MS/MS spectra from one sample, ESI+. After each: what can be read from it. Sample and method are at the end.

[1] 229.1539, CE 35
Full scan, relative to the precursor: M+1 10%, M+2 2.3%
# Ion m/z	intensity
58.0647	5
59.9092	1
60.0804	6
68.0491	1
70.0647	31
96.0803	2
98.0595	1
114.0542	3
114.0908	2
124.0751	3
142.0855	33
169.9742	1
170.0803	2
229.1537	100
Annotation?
Peaks explained: 142.0855 C7H12NO2+, 70.0647 C4H8N+. [M]+ of C11H21N2O3; best candidate, uncertain: Tmap, CC(C(=O)N1CCCC1C(=O)[O-])[N+](C)(C)C. Class: Carboxylic acids and derivatives. Eluted at 8.6 min.
Structure candidates for C11H20N2O3 [M]+, most likely first: Tmap, CC(C(=O)N1CCCC1C(=O)[O-])[N+](C)(C)C, p=0.70; something else, p=0.30

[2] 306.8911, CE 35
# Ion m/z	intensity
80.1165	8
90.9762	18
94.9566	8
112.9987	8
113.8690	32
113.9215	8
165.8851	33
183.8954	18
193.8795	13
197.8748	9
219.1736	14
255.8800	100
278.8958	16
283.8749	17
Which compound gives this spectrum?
Reads as inorganic or metal-containing ion. Eluted at 8.6 min.

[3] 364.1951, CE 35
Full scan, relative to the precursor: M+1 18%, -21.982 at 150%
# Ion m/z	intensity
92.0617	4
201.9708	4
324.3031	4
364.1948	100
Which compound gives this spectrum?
The ion is C15H27N5NaO4+. This ion alone may not settle the call. Eluted at 8.7 min.

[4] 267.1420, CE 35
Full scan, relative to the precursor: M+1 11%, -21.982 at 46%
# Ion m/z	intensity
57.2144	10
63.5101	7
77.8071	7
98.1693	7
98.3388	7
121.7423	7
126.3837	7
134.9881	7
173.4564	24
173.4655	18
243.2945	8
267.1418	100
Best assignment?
The ion is C10H20N4NaO3+. This ion alone may not settle the call. Eluted at 8.7 min.

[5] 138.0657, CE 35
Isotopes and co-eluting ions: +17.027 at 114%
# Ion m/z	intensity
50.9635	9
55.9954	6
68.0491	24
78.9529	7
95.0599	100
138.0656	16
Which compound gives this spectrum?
Losses from the precursor: HNCO to 95.0599. Likely formula C6H7N3O ([M+H]+, ion C6H8N3O+). Eluted at 8.7 min.
Structure candidates for C6H7N3O [M+H]+, most likely first: O=C1NCCc2cncn21, p=0.37; 1,3-diazepine-1-carboxamide, NC(=O)N1C=CC=CN=C1, p=0.04; something else, p=0.59

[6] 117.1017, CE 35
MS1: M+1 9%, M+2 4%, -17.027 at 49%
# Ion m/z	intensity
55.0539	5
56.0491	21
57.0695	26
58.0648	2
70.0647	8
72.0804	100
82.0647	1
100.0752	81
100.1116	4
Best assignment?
Losses from the precursor: NH3 to 100.0752, CH3NO to 72.0804. The ion is C5H13N2O+. This scan alone may not settle the call. Eluted at 8.7 min.
Structure candidates for C5H12N2O [M+H]+, most likely first: N-(4-aminobutyl)formamide, NCCCCNC=O (in silico), p=0.11; something else, p=0.89

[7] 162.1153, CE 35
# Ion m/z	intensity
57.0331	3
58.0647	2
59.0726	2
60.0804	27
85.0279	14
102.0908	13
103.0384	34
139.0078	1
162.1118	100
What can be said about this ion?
Unknown. The spectrum may be mixed. Eluted at 8.7 min.

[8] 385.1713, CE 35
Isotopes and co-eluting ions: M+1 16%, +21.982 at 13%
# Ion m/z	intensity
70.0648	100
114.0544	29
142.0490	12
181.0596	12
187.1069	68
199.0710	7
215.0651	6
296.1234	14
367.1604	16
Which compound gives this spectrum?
Losses from the precursor: H2O to 367.1604. Ranked ion formulas (unconfirmed): C16H25N4O7+ (94% of fragment height). Eluted at 8.7 min.

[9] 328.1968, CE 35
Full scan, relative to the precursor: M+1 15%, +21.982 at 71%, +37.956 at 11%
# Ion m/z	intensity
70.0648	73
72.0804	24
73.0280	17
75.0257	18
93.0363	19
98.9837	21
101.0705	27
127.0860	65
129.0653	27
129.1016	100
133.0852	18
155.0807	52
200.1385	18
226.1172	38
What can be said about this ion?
Fragment formulas: 155.0807 C7H11N2O2+, 129.1016 C6H13N2O+, 127.0860 C6H11N2O+, 70.0648 C4H8N+. Ion formula probably C14H26N5O4+. Eluted at 8.7 min.

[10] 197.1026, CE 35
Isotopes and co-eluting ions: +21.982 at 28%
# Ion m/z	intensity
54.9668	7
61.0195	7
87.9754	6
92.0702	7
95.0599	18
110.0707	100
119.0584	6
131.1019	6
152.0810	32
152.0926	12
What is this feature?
Losses from the precursor: CH3NO to 152.0810. Main product ions: 152.0810 C7H10N3O+, 110.0707 C5H8N3+, 95.0599 C5H7N2+, 92.0702 C3H10NO2+. Likely formula C8H12N4O2 ([M+H]+, ion C8H13N4O2+). Eluted at 8.7 min.
Structure candidates for C8H12N4O2 [M+H]+, most likely first: N-acetyl-2-amino-3-(1H-imidazol-5-yl)propanamide, CC(=O)NC(=O)C(N)Cc1cnc[nH]1, p=0.30; 2-acetamido-3-(1H-imidazol-5-yl)propanamide, CC(=O)NC(Cc1cnc[nH]1)C(N)=O, p=0.30; CC(=N)NC(Cc1cnc[nH]1)C(=O)O (in silico), p=0.03; something else, p=0.37

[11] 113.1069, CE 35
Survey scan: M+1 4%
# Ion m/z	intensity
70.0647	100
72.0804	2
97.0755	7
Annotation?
Main product ions: 97.0755 C5H9N2+, 70.0647 C4H8N+. Likely formula C6H12N2 ([M+H]+, ion C6H13N2+). Eluted at 8.7 min.
Structure candidates for C6H12N2 [M+H]+, most likely first: 2,4,5-trimethyl-2,3-dihydro-1H-imidazole, CC1=C(C)NC(C)N1, p=0.17; 5,6-dimethyl-1,2,3,6-tetrahydropyrazine, CC1=NCCNC1C, p=0.03; something else, p=0.80

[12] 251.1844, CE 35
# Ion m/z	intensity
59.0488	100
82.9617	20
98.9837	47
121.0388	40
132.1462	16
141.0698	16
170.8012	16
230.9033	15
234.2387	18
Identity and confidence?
Ion formula probably C12H27O5+. This scan alone may not settle the call. Much of the strong signal is not assigned to this ion. The spectrum may be mixed. Eluted at 8.8 min.

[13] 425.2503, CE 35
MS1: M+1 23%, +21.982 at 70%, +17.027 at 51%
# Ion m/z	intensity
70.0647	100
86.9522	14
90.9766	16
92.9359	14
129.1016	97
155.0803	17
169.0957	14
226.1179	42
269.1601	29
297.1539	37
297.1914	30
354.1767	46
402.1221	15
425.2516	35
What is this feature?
Likely formula C19H32N6O5 ([M+H]+, ion C19H33N6O5+). This scan alone may not settle the call. Eluted at 8.8 min.

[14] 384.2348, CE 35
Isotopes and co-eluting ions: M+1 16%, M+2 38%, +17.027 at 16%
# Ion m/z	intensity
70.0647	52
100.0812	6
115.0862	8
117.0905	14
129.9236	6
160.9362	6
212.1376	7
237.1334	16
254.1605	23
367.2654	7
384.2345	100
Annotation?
Unknown. Eluted at 8.8 min.

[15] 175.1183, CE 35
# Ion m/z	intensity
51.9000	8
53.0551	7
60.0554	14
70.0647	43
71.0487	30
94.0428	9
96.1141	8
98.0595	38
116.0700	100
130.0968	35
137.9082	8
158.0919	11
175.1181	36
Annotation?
Losses from the precursor: NH3 to 158.0919, CH3NO to 130.0968. Fragments: 158.0919 C6H12N3O2+, 130.0968 C5H12N3O+, 116.0700 C5H10NO2+, 98.0595 C5H8NO+, 71.0487 C4H7O+, 70.0647 C4H8N+. [M+H]+ of C6H14N4O2; best candidate, uncertain: Arginine, NC(N)=NCCCC(N)C(=O)O. Eluted at 8.8 min.
Structure candidates for C6H14N4O2 [M+H]+, most likely first: Arginine, NC(N)=NCCCC(N)C(=O)O, p=0.58; 5-amino-5-(diaminomethylideneamino)pentanoic acid, NC(N)=NC(N)CCCC(=O)O, p=0.04; something else, p=0.38

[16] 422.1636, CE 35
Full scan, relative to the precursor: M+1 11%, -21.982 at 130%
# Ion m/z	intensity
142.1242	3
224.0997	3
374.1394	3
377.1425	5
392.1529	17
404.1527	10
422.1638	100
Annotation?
Losses from the precursor: H2O to 404.1527, CH2O to 392.1529, CH3NO to 377.1425. Eluted at 8.8 min.

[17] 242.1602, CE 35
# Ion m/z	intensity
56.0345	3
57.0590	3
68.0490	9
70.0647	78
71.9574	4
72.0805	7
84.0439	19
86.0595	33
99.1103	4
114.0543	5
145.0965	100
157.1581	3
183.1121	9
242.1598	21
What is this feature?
Fragment formulas: 145.0965 C6H13N2O2+, 86.0595 C4H8NO+, 70.0647 C4H8N+. Ion formula probably C10H20N5O2+. The spectrum may be mixed. Eluted at 8.8 min.

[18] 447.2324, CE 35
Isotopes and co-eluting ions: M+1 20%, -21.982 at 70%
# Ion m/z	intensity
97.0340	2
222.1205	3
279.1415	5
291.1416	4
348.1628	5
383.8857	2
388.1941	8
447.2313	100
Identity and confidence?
Not annotated. Eluted at 8.8 min.

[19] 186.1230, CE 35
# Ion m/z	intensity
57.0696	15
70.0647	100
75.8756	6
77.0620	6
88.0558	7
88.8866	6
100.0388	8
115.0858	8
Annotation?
No confident match or formula. The spectrum may be mixed. Eluted at 8.8 min.

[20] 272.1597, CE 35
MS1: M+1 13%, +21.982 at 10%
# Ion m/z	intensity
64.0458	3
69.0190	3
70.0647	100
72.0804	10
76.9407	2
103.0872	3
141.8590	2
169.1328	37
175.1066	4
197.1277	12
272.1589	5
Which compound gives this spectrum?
Losses from the precursor: C2H5NO2 to 197.1277. Peaks explained: 197.1277 C10H17N2O2+, 169.1328 C9H17N2O+, 72.0804 C4H10N+, 70.0647 C4H8N+. Likely Pro-Val-Gly, CC(C)C(NC(=O)C1CCCN1)C(=O)NCC(=O)O or a close isomer (C12H21N3O4, [M+H]+). Class: Carboxylic acids and derivatives. Eluted at 8.9 min.
Structure candidates for C12H21N3O4 [M+H]+, most likely first: Pro-Val-Gly, CC(C)C(NC(=O)C1CCCN1)C(=O)NCC(=O)O, p=0.80; something else, p=0.20

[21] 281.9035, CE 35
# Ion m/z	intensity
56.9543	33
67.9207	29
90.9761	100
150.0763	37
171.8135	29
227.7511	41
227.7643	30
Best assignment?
Reads as inorganic or metal-containing ion. Eluted at 8.9 min.

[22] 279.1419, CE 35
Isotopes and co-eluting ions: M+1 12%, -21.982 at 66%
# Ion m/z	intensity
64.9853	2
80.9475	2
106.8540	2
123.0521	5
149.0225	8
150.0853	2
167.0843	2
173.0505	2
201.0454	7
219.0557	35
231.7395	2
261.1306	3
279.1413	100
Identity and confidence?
The ion is C11H20N4NaO3+. This ion alone may not settle the call. Eluted at 8.9 min.

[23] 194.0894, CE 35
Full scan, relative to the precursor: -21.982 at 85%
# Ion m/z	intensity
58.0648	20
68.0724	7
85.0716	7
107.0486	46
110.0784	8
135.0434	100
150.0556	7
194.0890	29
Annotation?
Ion formula probably C7H13N3NaO2+. Eluted at 8.9 min.

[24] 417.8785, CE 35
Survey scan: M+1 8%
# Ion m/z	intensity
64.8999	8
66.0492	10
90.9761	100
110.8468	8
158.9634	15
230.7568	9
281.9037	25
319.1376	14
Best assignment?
Reads as inorganic or metal-containing ion. This scan alone may not settle the call. Eluted at 8.9 min.

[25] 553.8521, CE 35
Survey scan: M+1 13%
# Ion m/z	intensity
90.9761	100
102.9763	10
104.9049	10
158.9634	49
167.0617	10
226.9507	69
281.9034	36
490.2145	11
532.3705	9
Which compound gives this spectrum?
Reads as inorganic or metal-containing ion. Eluted at 8.9 min.

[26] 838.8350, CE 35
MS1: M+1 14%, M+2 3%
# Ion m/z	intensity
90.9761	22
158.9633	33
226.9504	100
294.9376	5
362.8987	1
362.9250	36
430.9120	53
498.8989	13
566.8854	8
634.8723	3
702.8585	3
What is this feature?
Likely salt cluster ion: C12H8O20F6Na11+. This scan alone may not settle the call. Eluted at 8.9 min.

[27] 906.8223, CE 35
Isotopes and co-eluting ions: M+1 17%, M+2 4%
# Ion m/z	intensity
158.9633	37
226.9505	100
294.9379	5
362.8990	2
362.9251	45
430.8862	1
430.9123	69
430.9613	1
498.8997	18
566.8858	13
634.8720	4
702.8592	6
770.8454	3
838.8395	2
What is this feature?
Likely salt cluster ion: C13H13O26Na14+. Eluted at 8.9 min.

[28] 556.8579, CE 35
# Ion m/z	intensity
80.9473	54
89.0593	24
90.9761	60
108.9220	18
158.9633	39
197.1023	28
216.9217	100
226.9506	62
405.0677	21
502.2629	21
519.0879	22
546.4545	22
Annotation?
Reads as inorganic or metal-containing ion. The spectrum may be mixed. Eluted at 8.9 min.

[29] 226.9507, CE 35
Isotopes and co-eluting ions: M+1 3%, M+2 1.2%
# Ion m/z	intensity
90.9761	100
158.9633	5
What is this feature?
Likely salt cluster ion: C3H3O6Na4+. Eluted at 8.9 min.

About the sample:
Organism or sample type: Homo sapiens
Acquired on: Obitrap ID-X Tribrid
Run details: time: 2-10 days (fresh, pre-placement); clinical group: deceased body donor; material: tibial bone; decomposition stage: Fresh; method: HILIC, positive ESI, metabolomics
Project: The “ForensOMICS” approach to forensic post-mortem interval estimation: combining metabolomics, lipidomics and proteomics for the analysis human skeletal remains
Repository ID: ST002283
